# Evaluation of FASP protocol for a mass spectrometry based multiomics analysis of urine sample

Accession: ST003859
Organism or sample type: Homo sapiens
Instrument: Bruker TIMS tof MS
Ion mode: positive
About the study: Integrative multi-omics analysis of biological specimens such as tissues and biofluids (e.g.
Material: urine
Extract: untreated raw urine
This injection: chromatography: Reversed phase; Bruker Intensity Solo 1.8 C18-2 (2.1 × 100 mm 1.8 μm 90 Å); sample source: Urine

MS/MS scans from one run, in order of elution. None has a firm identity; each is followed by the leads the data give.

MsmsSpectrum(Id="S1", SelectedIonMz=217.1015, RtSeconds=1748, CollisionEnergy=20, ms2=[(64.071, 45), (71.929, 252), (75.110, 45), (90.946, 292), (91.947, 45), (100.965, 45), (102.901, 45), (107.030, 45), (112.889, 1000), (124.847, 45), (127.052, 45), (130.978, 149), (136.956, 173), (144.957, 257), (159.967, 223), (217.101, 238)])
Likely inorganic or metal-containing ion. This scan alone may not settle the call. (p = 0.78)

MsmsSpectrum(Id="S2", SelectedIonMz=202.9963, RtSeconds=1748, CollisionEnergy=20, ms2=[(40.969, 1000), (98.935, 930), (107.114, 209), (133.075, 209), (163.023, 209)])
Likely iron adduct ion: FeC6H11O4+. This scan alone may not settle the call. (p = 0.75)

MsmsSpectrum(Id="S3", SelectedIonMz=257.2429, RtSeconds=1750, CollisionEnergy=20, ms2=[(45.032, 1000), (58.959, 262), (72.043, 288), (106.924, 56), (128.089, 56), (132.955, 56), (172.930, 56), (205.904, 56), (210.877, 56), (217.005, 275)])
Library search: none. Formula: undetermined. Fragments with one fitting formula: 45.032 C2H5O+. The spectrum may be mixed.

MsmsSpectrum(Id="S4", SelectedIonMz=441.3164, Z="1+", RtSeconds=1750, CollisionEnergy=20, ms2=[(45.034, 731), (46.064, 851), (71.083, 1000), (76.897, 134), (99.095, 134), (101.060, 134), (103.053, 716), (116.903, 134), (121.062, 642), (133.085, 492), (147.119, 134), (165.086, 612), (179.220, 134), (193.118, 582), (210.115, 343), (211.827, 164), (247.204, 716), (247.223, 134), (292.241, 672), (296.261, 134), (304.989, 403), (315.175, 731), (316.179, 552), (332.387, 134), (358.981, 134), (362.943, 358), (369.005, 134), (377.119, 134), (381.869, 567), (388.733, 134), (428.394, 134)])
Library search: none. Formula: undetermined. Fragments with one fitting formula: 71.083 C5H11+, 46.064 C2H8N+, 45.034 C2H5O+.

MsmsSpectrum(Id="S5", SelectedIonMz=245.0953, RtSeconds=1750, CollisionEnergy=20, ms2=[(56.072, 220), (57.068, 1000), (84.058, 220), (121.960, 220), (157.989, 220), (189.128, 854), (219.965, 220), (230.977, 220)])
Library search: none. Candidate ion formulas, none certain: C15H17OS+, score 0.09. Fragments with one fitting formula: 57.068 C4H9+. The spectrum may be mixed.

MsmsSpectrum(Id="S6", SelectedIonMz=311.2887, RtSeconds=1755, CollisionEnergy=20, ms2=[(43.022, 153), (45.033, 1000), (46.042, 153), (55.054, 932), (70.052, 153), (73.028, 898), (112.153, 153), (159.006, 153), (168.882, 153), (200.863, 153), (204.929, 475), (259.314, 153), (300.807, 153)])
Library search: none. Formula: undetermined. Fragments with one fitting formula: 73.028 C3H5O2+, 55.054 C4H7+, 45.033 C2H5O+.

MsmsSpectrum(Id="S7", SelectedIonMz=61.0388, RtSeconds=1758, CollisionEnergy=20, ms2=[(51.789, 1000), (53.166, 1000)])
Ion formula probably CH5N2O+. This scan alone may not settle the call.

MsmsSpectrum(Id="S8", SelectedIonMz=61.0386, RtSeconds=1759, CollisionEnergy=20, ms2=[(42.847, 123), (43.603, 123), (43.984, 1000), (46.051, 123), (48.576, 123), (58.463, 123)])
Ion formula probably CH5N2O+. This scan alone may not settle the call. Much of the strong signal is not assigned to this ion.

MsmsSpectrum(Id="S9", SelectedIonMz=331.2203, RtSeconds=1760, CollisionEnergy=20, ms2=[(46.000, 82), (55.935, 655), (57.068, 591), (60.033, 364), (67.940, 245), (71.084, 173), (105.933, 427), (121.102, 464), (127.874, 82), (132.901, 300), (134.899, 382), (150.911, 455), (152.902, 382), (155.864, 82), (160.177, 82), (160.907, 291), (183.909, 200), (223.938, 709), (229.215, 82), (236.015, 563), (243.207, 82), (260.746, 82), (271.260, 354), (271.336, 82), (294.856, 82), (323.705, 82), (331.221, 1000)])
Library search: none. Formula: undetermined. Fragments with one fitting formula: 121.102 C9H13+, 71.084 C5H11+.

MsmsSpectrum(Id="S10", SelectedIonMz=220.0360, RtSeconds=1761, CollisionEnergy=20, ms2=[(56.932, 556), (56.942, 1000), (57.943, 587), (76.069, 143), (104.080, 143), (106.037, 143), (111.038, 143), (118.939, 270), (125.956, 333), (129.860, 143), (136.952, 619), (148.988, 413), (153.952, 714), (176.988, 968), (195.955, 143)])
Likely inorganic or metal-containing ion. (p = 0.65)

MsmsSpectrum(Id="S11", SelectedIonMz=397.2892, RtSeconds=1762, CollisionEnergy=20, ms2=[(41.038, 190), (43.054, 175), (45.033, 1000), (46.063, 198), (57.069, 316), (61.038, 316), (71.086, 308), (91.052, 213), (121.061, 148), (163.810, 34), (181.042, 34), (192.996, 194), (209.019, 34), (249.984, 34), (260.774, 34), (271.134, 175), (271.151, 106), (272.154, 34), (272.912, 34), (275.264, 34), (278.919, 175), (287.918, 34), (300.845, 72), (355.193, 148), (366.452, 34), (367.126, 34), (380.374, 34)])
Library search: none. Formula: undetermined. Fragments with one fitting formula: 71.086 C5H11+, 57.069 C4H9+, 46.063 C2H8N+, 45.033 C2H5O+, 43.054 C3H7+, 41.038 C3H5+.

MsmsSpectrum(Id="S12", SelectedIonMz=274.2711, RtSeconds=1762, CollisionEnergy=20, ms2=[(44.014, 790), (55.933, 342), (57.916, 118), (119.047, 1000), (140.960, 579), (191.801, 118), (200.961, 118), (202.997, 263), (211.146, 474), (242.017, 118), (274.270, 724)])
Ion formula probably C16H36NO2+. Much of the strong signal is not assigned to this ion.

MsmsSpectrum(Id="S13", SelectedIonMz=239.1453, RtSeconds=1763, CollisionEnergy=20, ms2=[(45.033, 1000, "C2H5O+")])
Likely pentaethylene glycol, OCCOCCOCCOCCOCCO (C10H22O6, [M+H]+). This scan alone may not settle the call. (p = 0.72).
Chance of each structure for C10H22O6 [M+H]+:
pentaethylene glycol, OCCOCCOCCOCCOCCO (0.72)
not listed (0.28)

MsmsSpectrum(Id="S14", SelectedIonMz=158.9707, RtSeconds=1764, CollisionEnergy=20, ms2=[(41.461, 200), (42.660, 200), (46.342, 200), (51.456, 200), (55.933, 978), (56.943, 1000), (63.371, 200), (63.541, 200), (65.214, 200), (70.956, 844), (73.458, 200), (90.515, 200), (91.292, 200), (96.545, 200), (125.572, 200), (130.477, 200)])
Likely iron adduct ion: FeC4H7O3+. (p = 0.92)

MsmsSpectrum(Id="S15", SelectedIonMz=282.2741, Z="1+", RtSeconds=1765, CollisionEnergy=20, ms2=[(43.018, 208, "C2H3O+"), (45.033, 1000, "C2H5O+"), (57.069, 213, "C4H9+"), (59.048, 204, "C3H7O+"), (89.937, 175), (93.081, 38), (98.093, 38), (134.136, 38), (143.976, 167), (261.831, 38)])
Ion formula C18H36NO+; adduct and structure open. This scan alone may not settle the call. (p = 0.91)

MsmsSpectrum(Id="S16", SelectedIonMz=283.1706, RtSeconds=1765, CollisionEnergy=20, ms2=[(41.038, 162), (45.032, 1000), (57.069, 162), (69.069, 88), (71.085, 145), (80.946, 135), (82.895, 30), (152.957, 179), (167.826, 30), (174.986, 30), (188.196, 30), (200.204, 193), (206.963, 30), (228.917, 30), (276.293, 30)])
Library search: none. Candidate ion formulas, none certain: C16H27O2S+, score 0.17; C19H23O2+, score 0.14; C12H27O7+, score 0.13. Fragments with one fitting formula: 71.085 C5H11+, 69.069 C5H9+, 57.069 C4H9+, 45.032 C2H5O+, 41.038 C3H5+.
